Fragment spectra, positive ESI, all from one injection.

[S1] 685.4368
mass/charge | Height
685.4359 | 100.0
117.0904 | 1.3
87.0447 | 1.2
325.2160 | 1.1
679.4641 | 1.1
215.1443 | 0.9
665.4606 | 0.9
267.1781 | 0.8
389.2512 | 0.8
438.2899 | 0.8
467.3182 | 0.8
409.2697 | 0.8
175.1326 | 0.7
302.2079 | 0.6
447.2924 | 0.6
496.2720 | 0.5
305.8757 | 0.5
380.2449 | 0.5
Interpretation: Tentative composition C42H63NaO4P+. Another ion of the same compound would help confirm this. Observed at 10.3 min.

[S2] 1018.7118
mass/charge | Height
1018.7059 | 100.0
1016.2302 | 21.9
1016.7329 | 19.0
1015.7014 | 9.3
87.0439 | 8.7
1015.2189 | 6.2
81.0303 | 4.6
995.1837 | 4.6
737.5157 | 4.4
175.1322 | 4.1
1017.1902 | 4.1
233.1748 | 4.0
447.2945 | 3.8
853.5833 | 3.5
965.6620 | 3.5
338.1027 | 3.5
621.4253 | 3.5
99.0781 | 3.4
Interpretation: By mass alone: 87.0439 C4H7O2+. No formula scored well. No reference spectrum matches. Observed at 10.2 min.

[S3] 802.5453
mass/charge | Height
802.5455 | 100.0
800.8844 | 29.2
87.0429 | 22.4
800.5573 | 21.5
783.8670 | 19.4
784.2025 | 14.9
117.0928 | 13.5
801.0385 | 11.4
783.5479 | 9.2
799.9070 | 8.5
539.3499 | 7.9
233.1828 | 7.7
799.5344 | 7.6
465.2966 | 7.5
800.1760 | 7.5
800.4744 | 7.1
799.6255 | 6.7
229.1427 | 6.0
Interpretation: No formula scored well. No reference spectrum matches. Observed at 10.0 min.

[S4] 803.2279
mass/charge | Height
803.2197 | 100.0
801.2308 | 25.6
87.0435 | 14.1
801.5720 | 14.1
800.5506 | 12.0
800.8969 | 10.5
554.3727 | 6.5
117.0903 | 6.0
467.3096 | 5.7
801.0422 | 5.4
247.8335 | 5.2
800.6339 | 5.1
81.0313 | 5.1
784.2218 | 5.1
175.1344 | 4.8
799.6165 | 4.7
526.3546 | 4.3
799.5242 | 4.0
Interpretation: By mass alone: 117.0903 C6H13O2+, 87.0435 C4H7O2+. No formula scored well. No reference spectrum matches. Observed at 10.2 min.

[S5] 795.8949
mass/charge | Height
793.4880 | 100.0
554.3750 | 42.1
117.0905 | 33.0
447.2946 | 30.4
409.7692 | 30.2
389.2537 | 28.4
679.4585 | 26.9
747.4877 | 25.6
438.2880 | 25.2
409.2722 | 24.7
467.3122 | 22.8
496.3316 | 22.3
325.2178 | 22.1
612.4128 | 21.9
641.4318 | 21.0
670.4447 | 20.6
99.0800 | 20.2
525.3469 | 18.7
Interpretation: By mass alone: 117.0905 C6H13O2+, 99.0800 C6H11O+. No formula scored well. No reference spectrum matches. Observed at 10.3 min.

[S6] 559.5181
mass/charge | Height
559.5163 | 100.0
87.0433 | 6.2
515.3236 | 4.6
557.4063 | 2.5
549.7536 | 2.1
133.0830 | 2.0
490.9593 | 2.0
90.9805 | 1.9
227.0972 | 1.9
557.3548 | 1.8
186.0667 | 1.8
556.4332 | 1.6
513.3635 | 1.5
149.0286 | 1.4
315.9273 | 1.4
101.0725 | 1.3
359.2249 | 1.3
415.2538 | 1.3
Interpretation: The ion is C34H68N2NaO2+. Another ion of the same compound would help confirm this. Observed at 10.4 min.

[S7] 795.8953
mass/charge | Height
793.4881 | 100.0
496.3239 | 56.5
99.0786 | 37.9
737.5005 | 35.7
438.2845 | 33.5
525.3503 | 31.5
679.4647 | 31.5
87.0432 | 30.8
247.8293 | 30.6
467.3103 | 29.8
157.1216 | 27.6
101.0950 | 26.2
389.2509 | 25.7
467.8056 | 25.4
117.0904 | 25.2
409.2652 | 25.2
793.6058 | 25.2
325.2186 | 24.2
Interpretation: By mass alone: 157.1216 C9H17O2+, 117.0904 C6H13O2+. No formula scored well. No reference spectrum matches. Observed at 10.4 min.

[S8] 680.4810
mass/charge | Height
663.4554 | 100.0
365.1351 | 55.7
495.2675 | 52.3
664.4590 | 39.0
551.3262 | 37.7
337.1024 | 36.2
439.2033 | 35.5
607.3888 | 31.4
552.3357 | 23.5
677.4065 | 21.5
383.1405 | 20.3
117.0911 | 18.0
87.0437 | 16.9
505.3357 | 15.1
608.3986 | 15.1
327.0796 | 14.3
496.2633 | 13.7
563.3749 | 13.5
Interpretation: Tentative composition C42H67NO4P+. This scan alone may not settle the call. Observed at 10.3 min.

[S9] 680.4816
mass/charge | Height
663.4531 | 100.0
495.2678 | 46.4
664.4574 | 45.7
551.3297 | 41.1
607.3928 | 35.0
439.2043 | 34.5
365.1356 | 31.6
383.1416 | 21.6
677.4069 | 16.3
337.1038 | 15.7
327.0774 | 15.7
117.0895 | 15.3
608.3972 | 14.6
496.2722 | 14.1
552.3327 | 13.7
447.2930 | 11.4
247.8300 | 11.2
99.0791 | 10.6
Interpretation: Tentative composition C42H67NO4P+. This scan alone may not settle the call. Observed at 10.3 min.

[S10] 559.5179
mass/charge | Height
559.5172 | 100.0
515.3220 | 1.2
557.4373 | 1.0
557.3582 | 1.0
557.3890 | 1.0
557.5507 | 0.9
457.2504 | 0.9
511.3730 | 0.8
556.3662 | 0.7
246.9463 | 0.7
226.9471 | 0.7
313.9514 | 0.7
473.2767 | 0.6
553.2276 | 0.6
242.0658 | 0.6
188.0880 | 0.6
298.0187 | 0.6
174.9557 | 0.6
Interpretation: The ion is C34H68N2NaO2+. Another ion of the same compound would help confirm this. Observed at 10.4 min.

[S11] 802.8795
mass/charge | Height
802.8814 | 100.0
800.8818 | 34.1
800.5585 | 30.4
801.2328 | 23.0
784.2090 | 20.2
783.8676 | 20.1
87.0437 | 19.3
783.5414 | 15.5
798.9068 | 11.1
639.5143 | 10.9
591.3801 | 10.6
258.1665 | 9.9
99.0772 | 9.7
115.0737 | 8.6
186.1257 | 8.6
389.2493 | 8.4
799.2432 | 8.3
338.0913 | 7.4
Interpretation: By mass alone: 87.0437 C4H7O2+. No formula scored well. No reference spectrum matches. Observed at 10.0 min.

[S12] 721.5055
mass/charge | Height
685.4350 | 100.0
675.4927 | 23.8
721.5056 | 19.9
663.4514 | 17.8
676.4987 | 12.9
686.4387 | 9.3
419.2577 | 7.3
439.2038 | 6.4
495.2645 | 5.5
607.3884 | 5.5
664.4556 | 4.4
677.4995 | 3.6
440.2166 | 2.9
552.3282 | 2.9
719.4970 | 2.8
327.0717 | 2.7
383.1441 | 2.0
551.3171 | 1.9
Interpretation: Tentative composition C44H70N2O4P+. Another ion of the same compound would help confirm this. Much of the strong signal is not assigned to this ion. Observed at 10.3 min.

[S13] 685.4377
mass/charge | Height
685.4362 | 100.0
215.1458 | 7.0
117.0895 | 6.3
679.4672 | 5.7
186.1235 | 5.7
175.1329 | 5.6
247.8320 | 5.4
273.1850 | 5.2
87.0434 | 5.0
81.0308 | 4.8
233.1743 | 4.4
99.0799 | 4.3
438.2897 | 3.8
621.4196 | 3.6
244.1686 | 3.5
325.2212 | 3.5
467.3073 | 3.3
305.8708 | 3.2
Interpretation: Tentative composition C42H63NaO4P+. Another ion of the same compound would help confirm this. Observed at 10.2 min.

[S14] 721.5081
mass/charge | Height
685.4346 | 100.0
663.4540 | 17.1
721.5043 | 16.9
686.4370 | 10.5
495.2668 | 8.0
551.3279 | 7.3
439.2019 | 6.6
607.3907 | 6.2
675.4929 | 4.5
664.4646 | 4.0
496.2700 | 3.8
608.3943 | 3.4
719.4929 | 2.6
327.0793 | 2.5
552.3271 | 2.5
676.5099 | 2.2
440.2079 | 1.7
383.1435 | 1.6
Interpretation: Tentative composition C44H70N2O4P+. Another ion of the same compound would help confirm this. Much of the strong signal is not assigned to this ion. Observed at 10.3 min.

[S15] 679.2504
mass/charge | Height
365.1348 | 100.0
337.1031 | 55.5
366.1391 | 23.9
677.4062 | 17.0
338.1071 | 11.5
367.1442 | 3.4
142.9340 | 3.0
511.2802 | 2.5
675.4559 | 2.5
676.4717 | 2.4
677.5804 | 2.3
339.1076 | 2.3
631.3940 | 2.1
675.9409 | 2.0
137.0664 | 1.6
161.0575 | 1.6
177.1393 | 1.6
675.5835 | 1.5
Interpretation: Candidate ion formulas, none certain: C38H40NaO10+, score 0.33. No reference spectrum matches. Observed at 9.9 min.

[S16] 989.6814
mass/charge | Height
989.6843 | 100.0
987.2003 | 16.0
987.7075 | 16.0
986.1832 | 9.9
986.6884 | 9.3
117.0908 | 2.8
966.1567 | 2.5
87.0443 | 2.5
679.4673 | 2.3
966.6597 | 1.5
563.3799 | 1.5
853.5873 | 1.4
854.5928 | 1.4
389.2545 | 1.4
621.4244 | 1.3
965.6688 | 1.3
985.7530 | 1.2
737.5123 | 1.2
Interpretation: By mass alone: 117.0908 C6H13O2+, 87.0443 C4H7O2+. No formula scored well. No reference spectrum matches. Observed at 10.0 min.

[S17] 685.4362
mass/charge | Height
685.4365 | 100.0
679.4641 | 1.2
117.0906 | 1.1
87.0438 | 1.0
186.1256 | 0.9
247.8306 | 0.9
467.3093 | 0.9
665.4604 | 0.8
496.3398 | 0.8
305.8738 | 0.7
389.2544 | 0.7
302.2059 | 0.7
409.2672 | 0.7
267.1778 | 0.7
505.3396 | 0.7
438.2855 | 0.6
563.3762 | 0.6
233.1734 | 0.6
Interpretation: Tentative composition C42H63NaO4P+. Another ion of the same compound would help confirm this. Observed at 10.3 min.

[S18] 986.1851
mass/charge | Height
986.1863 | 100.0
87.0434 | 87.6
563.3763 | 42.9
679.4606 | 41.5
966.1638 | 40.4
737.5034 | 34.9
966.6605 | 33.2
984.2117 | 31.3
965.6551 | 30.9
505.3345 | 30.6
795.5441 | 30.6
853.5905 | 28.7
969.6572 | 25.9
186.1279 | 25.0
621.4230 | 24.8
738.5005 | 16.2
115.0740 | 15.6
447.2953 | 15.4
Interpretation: By mass alone: 87.0434 C4H7O2+. No formula scored well. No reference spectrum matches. Observed at 10.1 min.

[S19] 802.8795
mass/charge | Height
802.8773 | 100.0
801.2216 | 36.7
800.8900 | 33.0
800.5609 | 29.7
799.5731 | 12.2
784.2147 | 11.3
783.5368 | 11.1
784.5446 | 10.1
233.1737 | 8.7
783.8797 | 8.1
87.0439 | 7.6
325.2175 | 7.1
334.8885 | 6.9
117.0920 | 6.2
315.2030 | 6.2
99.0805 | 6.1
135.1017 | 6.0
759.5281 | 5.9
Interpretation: By mass alone: 135.1017 C6H15O3+, 99.0805 C6H11O+, 87.0439 C4H7O2+. No formula scored well. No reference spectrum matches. Observed at 10.1 min.

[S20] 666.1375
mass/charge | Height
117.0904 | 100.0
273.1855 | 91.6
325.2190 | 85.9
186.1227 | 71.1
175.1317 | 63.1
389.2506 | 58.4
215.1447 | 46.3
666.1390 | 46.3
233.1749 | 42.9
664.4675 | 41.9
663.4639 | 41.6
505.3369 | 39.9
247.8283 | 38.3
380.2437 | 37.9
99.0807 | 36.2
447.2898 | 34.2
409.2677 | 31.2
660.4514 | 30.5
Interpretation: Reads as inorganic or metal-containing ion. This scan alone may not settle the call. Observed at 9.9 min.

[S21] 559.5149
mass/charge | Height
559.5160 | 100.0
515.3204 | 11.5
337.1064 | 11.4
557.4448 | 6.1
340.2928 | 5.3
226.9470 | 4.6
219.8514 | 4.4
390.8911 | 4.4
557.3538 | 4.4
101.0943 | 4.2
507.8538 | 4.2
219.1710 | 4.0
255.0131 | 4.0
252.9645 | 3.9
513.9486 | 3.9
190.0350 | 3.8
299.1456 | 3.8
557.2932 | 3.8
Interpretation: Tentative composition C34H68N2NaO2+. Another ion of the same compound would help confirm this. Observed at 10.4 min.

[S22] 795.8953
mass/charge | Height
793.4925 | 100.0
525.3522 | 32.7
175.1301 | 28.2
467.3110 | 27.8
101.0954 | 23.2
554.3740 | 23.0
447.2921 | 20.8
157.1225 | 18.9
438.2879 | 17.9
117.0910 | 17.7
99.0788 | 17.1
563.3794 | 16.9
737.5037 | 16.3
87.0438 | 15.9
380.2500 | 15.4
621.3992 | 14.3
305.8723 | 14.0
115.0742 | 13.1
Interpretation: By mass alone: 157.1225 C9H17O2+, 117.0910 C6H13O2+, 101.0954 C6H13O+, 87.0438 C4H7O2+. No formula scored well. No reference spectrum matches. Observed at 10.3 min.

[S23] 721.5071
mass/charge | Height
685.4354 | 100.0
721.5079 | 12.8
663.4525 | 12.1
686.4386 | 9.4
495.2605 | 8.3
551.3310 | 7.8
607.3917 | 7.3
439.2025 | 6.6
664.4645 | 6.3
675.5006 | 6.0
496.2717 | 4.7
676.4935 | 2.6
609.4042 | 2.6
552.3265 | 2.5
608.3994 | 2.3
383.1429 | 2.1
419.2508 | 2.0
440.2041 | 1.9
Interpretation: Tentative composition C44H70N2O4P+. Another ion of the same compound would help confirm this. Much of the strong signal is not assigned to this ion. Observed at 10.3 min.

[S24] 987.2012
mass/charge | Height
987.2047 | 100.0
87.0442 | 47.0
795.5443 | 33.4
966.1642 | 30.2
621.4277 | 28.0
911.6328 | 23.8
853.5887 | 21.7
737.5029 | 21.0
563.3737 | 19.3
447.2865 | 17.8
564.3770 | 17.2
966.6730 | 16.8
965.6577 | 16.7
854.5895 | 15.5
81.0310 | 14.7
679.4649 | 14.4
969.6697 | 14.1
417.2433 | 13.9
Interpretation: By mass alone: 87.0442 C4H7O2+. No formula scored well. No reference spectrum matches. Observed at 10.1 min.

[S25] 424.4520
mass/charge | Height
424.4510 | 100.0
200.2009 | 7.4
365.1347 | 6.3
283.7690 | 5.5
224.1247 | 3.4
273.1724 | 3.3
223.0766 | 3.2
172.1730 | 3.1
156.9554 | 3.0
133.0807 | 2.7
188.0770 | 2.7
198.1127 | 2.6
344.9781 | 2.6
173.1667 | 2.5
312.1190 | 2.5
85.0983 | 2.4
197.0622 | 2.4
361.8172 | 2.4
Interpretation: Tentative composition C28H58NO+. This scan alone may not settle the call. Observed at 9.9 min.

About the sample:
Species: Homo sapiens
Acquired on: maXis
Preparation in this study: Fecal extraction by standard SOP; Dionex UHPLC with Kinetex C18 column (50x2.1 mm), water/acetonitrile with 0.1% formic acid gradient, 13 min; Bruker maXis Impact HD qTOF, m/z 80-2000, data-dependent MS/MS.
Sample: material: feces
Title: Danone fermentation study
Tags: fecal, fermentation, fermented foods
